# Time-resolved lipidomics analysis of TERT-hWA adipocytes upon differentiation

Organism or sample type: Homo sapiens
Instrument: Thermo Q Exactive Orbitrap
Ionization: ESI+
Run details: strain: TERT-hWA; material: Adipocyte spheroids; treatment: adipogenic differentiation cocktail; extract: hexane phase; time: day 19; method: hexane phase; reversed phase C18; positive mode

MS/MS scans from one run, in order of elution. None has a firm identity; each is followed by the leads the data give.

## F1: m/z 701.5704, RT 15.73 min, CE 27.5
over 15%: 97.0060 / 423.3476 / 445.3296 [C26H46NaO4+] / 701.5704 [C42H78NaO6+ precursor]
up to 15%: 57.0707 [C4H9+] / 81.0706 [C6H9+] / 83.0863 [C6H11+] / 85.0655 [C5H9O+] / 85.1019 [C6H13+] / 90.9774 / 95.0862 [C7H11+] / 97.0094 / 113.0967 [C7H13O+] / 167.0560 [C5H11O6+] / 216.9233 / 218.9202 / 225.0440 / 226.9523 / 251.0049 / 262.8947 / 269.2175 / 397.3319 [C24H45O4+] / 411.3488 [C25H47O4+] / 419.3134 [C24H44NaO4+] / 425.3643 [C26H49O4+] / 433.3323 [C27H45O4+] / 523.7209 / 526.9934 / 549.4890 / 563.5059 [C36H67O4+] / 571.4697 / 577.5194 / 585.4860 [C36H66NaO4+] / 599.5057 [C39H67O4+] / 614.9488 / 683.3256
-> Tentative composition C42H78NaO6+.

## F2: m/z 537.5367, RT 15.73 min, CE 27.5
over 15%: 281.2957 [C18H37N2+] / 282.2797 [C18H36NO+] / 299.3064 [C18H39N2O+]
up to 15%: 97.0054 / 97.0088 / 167.0561 / 299.0624 / 300.0632
-> [M+H]+ of C34H68N2O2; probably N-[2-(hexadecanoylamino)ethyl]hexadecanamide, CCCCCCCCCCCCCCCC(=O)NCCNC(=O)CCCCCCCCCCCCCCC or a near isomer. Likely class: Fatty Acyls. Confidence 0.73.
Structure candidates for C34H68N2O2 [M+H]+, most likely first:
N-[2-(hexadecanoylamino)ethyl]hexadecanamide, CCCCCCCCCCCCCCCC(=O)NCCNC(=O)CCCCCCCCCCCCCCC, p=73%
2-hexyl-N-[2-(2-hexyldecanoylamino)ethyl]decanamide, CCCCCCCCC(CCCCCC)C(=O)NCCNC(=O)C(CCCCCC)CCCCCCCC, p=4%
other, p=23%

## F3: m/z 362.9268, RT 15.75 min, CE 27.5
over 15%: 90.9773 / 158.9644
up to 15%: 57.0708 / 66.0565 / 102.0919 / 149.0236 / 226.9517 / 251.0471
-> Likely salt cluster ion: C5H5O10Na6+. Confidence 0.94.

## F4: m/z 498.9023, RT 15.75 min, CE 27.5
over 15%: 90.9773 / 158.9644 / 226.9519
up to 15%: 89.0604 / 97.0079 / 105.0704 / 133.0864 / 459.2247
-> Likely salt cluster ion: C7H3O10F6Na6+. Confidence 0.96.

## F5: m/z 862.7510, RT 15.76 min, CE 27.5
over 15%: 67.0550 [C5H7+] / 69.0707 [C5H9+] / 81.0706 [C6H9+] / 83.0862 [C6H11+] / 95.0862 [C7H11+] / 97.1018 [C7H13+] / 109.1017 [C8H13+] / 121.1016 [C9H13+] / 123.1172 [C9H15+] / 135.1171 [C10H15+] / 137.1327 [C10H17+] / 237.2217 [C16H29O+] / 261.2214 [C18H29O+] / 279.2326 [C18H31O2+] / 549.4886 [C35H65O4+] / 563.4672 [C35H63O5+] / 577.5202 [C37H69O4+] / 589.4835 [C37H65O5+] / 591.4991 [C37H67O5+]
up to 15%: 71.0499 [C4H7O+] / 71.0863 [C5H11+] / 85.1018 [C6H13+] / 97.0068 / 107.0860 [C8H11+] / 111.1173 [C8H15+] / 139.1121 [C9H15O+] / 149.1328 [C11H17+] / 175.1486 [C13H19+] / 219.2115 [C16H27+] / 226.9522 / 239.2376 [C16H31O+] / 243.2114 [C18H27+] / 271.2276 [C16H31O3+] / 311.2588 [C19H35O3+] / 547.4721 / 575.5051 [C37H67O4+]
-> Tentative composition C53H100NO7+.

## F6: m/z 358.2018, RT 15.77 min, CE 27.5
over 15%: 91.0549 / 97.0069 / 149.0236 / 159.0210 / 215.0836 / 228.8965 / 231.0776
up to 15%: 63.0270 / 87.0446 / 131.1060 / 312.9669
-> Tentative composition C21H28NO4+. A better scan would help confirm this. Much of the strong signal is not assigned to this ion.

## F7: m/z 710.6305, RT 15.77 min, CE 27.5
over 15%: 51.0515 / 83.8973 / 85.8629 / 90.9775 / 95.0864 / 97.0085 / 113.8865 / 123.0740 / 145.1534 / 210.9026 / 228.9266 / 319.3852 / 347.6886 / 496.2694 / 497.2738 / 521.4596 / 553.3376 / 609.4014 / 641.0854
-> The ion is C43H84NO6+. A better scan would help confirm this. Much of the strong signal is not assigned to this ion.

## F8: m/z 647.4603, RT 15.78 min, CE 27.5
over 15%: 647.4599 [C42H64O3P+ precursor]
up to 15%: 57.0708 [C4H9+] / 71.9379 / 71.9401 / 97.0056 [CH6O3P+] / 97.0084 / 102.1282 / 107.0485 / 128.9527 / 147.1173 [C11H15+] / 189.1641 [C14H21+] / 193.9679 / 218.0347 / 291.1156 [C16H20O3P+] / 295.1831 / 300.8954 / 347.1772 [C20H28O3P+] / 385.2303 / 396.9840 / 423.1748 / 441.2928 / 449.0961 / 501.3502 [C31H50O3P+] / 544.1926 / 591.3959
-> [M+H]+ of C42H63O3P; a weak lead is Irgafos 168, CC(C)(C)c1ccc(OP(Oc2ccc(C(C)(C)C)cc2C(C)(C)C)Oc2ccc(C(C)(C)C)cc2C(C)(C)C)c(C(C)(C)C)c1 or something close to it. Likely class: Benzene and substituted derivatives. Confidence 0.54.
Structure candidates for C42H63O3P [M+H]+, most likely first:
Irgafos 168, CC(C)(C)c1ccc(OP(Oc2ccc(C(C)(C)C)cc2C(C)(C)C)Oc2ccc(C(C)(C)C)cc2C(C)(C)C)c(C(C)(C)C)c1, p=27%
tris(3,5-ditert-butylphenyl) phosphite, CC(C)(C)c1cc(OP(Oc2cc(C(C)(C)C)cc(C(C)(C)C)c2)Oc2cc(C(C)(C)C)cc(C(C)(C)C)c2)cc(C(C)(C)C)c1, p=4%
other, p=69%

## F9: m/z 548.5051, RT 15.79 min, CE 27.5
over 15%: 107.0497 [C7H7O+] / 149.0601 [C9H9O2+] / 167.0707 [C9H11O3+]
up to 15%: 57.0708 [C4H9+] / 71.0864 [C5H11+] / 85.1019 [C6H13+] / 90.9773 / 97.0054 / 97.0089 / 121.0652 / 163.1120 [C11H15O+] / 205.1230 [C13H17O2+] / 216.9231 / 218.9199 / 219.1748 / 226.9522 / 227.1281 / 228.9792
-> [M+NH4]+ of C35H62O3; probably Irganox 1076, CCCCCCCCCCCCCCCCCCOC(=O)CCc1cc(C(C)(C)C)c(O)c(C(C)(C)C)c1 or a near isomer. Likely class: Fatty Acyls. Confidence 0.83.
Structure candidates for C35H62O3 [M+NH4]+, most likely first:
Irganox 1076, CCCCCCCCCCCCCCCCCCOC(=O)CCc1cc(C(C)(C)C)c(O)c(C(C)(C)C)c1, p=83%
other, p=17%

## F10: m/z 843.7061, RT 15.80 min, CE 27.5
over 15%: 587.4657 [C35H64NaO5+] / 843.7058 [C51H96NaO7+ precursor]
up to 15%: 67.0550 / 69.0707 [C5H9+] / 71.0864 [C5H11+] / 81.0706 [C6H9+] / 83.0863 [C6H11+] / 85.1019 / 95.0862 [C7H11+] / 97.0055 / 97.0090 / 97.1018 [C7H13+] / 109.1017 [C8H13+] / 111.1174 / 121.1015 [C9H13+] / 123.1173 [C9H15+] / 135.1171 [C10H15+] / 219.2117 / 237.2215 [C16H29O+] / 239.2376 / 293.2093 / 295.2250 [C16H32NaO3+] / 311.2588 [C19H35O3+] / 313.2740 [C19H37O3+] / 321.2400 / 323.2568 / 549.4890 / 561.4504 [C33H62NaO5+] / 565.4824 [C33H66NaO5+] / 567.4999 / 571.4703 [C35H64NaO4+] / 586.4552 / 589.4814 [C35H66NaO5+] / 615.4971 [C37H68NaO5+]
-> Tentative composition C51H96NaO7+.

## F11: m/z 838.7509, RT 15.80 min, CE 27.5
over 15%: 81.0706 [C6H9+] / 95.0862 [C7H11+] / 226.9518 / 547.4732 / 549.4890 [C35H65O4+]
up to 15%: 61.0544 / 67.0551 [C5H7+] / 69.0707 [C5H9+] / 71.0863 [C5H11+] / 83.0862 [C6H11+] / 85.1018 [C6H13+] / 97.0077 / 97.1018 [C7H13+] / 109.1017 [C8H13+] / 111.1173 / 121.1016 [C9H13+] / 123.1172 [C9H15+] / 135.1172 [C10H15+] / 137.1328 [C10H17+] / 149.1329 [C11H17+] / 219.2112 [C16H27+] / 237.2218 [C16H29O+] / 239.2372 [C16H31O+] / 311.2584 [C19H35O3+] / 313.2743 / 362.9270 / 521.4576 [C33H61O4+] / 523.4730 / 575.5046
-> Tentative composition C51H100NO7+.

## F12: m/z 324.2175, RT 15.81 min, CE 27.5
over 15%: 57.0708 [C4H9+] / 59.0500 [C3H7O+] / 89.0604 / 97.0073 / 101.0603 [C5H9O2+] / 101.0967 [C6H13O+] / 115.0758 [C6H11O2+] / 133.0863 / 145.1226 [C8H17O2+] / 149.0236 [C8H5O3+] / 191.0707 / 209.0813 [C11H13O4+]
up to 15%: 87.0449 [C4H7O2+] / 95.0277 / 96.9310 / 99.0809 [C6H11O+] / 147.9980 / 158.1026 / 164.2138 / 200.0553
-> Tentative composition C18H30NO4+. Confidence 0.71.

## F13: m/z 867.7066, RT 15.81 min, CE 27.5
over 15%: 319.2249 [C18H32NaO3+] / 611.4657 [C37H64NaO5+] / 613.4813 [C37H66NaO5+] / 867.7061 [C53H96NaO7+ precursor]
up to 15%: 67.0551 [C5H7+] / 69.0708 [C5H9+] / 71.0863 [C5H11+] / 81.0706 [C6H9+] / 83.0863 [C6H11+] / 90.9772 / 95.0862 [C7H11+] / 97.0051 / 97.0086 / 97.1018 / 109.1018 [C8H13+] / 111.1174 [C8H15+] / 121.1018 [C9H13+] / 123.1175 [C9H15+] / 135.1172 [C10H15+] / 226.9526 / 237.2217 / 291.1942 [C16H28NaO3+] / 293.2089 [C16H30NaO3+] / 321.2401 [C18H34NaO3+] / 359.2576 [C21H36NaO3+] / 549.4891 / 550.4915 / 551.4974 / 571.4742 [C37H63O4+] / 575.4988 / 577.5127 / 578.5162 / 585.4502 [C35H62NaO5+] / 589.4831 / 667.7792 / 744.2394
-> Tentative composition C53H96NaO7+.

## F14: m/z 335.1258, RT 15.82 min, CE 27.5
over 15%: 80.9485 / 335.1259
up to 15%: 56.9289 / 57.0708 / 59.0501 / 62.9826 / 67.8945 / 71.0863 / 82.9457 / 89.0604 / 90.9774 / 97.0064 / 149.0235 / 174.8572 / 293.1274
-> The ion is C19H20NaO4+. Another ion of the same compound would help confirm this.

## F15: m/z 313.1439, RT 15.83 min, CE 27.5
over 15%: 91.0549 [C7H7+] / 149.0236 [C8H5O3+]
up to 15%: 57.0708 / 59.0500 / 159.0208 / 191.0705 / 209.0812 [C11H13O4+] / 215.0835 / 219.0785 / 275.1412
-> [M+H]+ of C19H20O4; probably Benzyl butyl phthalate, CCCCOC(=O)c1ccccc1C(=O)OCc1ccccc1 or a near isomer. Likely class: Benzene and substituted derivatives. Confidence 0.83.
Structure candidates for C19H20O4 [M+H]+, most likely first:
Benzyl butyl phthalate, CCCCOC(=O)c1ccccc1C(=O)OCc1ccccc1, p=83%
other, p=17%

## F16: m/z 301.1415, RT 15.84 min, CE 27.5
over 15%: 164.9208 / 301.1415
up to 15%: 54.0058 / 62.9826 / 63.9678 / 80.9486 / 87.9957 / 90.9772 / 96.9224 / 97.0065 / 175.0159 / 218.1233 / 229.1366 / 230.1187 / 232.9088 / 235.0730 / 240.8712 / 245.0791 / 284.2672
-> The ion is C16H22NaO4+. Another ion of the same compound would help confirm this.
